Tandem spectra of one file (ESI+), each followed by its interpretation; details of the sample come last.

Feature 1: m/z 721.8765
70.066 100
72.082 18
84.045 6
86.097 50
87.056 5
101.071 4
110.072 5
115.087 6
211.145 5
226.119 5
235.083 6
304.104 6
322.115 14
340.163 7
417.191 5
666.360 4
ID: Small ions: 115.087 C5H11N2O+, 86.097 C5H12N+. Formula: undetermined. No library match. It comes off at 760 s.

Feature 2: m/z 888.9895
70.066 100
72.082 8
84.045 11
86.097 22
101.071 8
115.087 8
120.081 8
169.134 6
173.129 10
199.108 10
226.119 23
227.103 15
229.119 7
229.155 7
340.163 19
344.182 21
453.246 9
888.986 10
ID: Small ions: 173.129 C8H17N2O2+, 169.134 C9H17N2O+, 120.081 C8H10N+, 115.087 C5H11N2O+, 101.071 C4H9N2O+, 86.097 C5H12N+, 84.045 C4H6NO+. Formula: undetermined. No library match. It comes off at 761 s.

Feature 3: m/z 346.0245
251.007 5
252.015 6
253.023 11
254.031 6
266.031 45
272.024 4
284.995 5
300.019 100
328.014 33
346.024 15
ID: Neutral losses: H2O to 328.014, CH2O2 to 300.019. Formula candidates: C7H17NNaO9S2+ 0.19. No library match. It comes off at 763 s.

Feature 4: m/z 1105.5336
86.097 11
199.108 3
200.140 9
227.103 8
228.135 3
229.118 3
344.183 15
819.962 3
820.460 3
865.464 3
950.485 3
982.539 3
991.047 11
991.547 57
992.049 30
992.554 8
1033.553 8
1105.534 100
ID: Ion formula C55H74N10NaO13+; adduct and structure open. Another ion of the same compound would help confirm this. It comes off at 764 s.

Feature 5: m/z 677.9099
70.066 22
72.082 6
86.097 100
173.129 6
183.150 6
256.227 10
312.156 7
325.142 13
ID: Small ions: 173.129 C8H17N2O2+, 86.097 C5H12N+. Formula: undetermined. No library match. It comes off at 773 s.

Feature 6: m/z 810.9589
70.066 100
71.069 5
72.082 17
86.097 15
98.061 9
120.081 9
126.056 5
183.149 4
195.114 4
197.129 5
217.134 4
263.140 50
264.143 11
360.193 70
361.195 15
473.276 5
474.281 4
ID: Small ions: 126.056 C6H8NO2+, 120.081 C8H10N+, 98.061 C5H8NO+, 86.097 C5H12N+. Formula: undetermined. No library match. It comes off at 773 s.

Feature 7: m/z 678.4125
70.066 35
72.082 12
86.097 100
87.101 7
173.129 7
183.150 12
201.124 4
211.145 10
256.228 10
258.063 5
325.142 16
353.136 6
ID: Small ions: 173.129 C8H17N2O2+, 86.097 C5H12N+. Formula: undetermined. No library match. It comes off at 773 s.

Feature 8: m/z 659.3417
70.066 100 C4H8N+
72.081 17 C4H10N+
84.045 6 C4H6NO+
86.097 19 C5H12N+
120.081 5 C8H10N+
217.134 4 C13H17N2O+
ID: Ion formula probably C32H47N6O9+. It comes off at 786 s.
Possible structures for C32H46N6O9 [M+H]+ (probability): 0.15 CC(NC(=O)C(N)C(C)C)C(=O)N1CCCC1C(=O)NC(Cc1ccccc1)C(=O)N1CCCC1C(=O)NC(CCC(=O)O)C(=O)O; 0.85 not listed

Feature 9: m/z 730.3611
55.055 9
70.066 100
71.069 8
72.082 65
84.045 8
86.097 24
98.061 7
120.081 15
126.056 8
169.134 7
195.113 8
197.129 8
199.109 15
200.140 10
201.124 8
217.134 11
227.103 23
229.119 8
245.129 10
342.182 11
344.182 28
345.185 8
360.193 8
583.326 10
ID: Small ions: 169.134 C9H17N2O+, 126.056 C6H8NO2+, 120.081 C8H10N+, 98.061 C5H8NO+, 86.097 C5H12N+, 84.045 C4H6NO+. Formula: undetermined. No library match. It comes off at 786 s.

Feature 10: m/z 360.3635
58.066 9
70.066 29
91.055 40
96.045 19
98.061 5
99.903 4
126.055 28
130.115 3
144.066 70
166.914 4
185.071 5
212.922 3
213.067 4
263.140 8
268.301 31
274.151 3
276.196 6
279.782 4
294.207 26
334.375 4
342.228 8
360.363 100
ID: Ion formula C25H46N+; adduct and structure open. It comes off at 786 s.

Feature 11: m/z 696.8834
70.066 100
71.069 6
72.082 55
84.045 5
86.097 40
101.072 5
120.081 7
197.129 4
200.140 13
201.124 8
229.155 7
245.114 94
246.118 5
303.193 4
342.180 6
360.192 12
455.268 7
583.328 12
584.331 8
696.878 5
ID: Small ions: 120.081 C8H10N+, 101.072 C4H9N2O+, 86.097 C5H12N+, 84.045 C4H6NO+. Formula: undetermined. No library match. It comes off at 787 s.

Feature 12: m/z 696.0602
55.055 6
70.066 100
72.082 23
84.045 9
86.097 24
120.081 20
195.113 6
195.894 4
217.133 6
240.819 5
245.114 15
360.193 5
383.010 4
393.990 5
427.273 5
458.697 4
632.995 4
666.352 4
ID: Small ions: 120.081 C8H10N+, 86.097 C5H12N+, 84.045 C4H6NO+. Formula: undetermined. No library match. It comes off at 787 s.

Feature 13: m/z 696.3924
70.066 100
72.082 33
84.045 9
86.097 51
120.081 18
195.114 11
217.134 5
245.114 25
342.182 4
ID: Small ions: 120.081 C8H10N+, 86.097 C5H12N+. Formula: undetermined. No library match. It comes off at 788 s.

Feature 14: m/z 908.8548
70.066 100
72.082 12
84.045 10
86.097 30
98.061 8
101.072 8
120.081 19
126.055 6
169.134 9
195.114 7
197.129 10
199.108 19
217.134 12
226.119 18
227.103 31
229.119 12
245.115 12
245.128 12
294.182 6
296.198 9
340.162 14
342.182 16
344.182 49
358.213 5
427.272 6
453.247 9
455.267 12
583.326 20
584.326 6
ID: Small ions: 169.134 C9H17N2O+, 126.055 C6H8NO2+, 120.081 C8H10N+, 101.072 C4H9N2O+, 98.061 C5H8NO+, 86.097 C5H12N+. Formula: undetermined. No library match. It comes off at 790 s.

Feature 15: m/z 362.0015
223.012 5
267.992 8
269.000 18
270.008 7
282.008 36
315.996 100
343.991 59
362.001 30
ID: Likely metal adduct ion. It comes off at 797 s.

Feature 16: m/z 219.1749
57.071 1 C4H9+
58.009 1
77.039 4 C6H5+
95.050 10 C6H7O+
98.976 2
105.045 3
107.086 1 C8H11+
119.086 1 C9H11+
123.024 1
135.081 2 C9H11O+ (loss of C6H12)
141.001 11
161.132 1 C12H17+ (loss of C3H6O)
163.076 1
177.092 3
203.144 17 C14H19O+ (loss of CH4)
219.175 100 precursor
ID: Likely formula C15H22O ([M+H]+, ion C15H23O+). It comes off at 818 s.

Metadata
Species: Pseudomonas monteilii
MS platform: Q Exactive
Preparation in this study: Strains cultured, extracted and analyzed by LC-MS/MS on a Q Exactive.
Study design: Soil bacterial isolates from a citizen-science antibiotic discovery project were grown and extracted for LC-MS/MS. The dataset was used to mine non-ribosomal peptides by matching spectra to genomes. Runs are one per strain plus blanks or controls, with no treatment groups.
Sample: strain: AAU-SR45B
Study: Tiny Earth JGI strains Batch 1
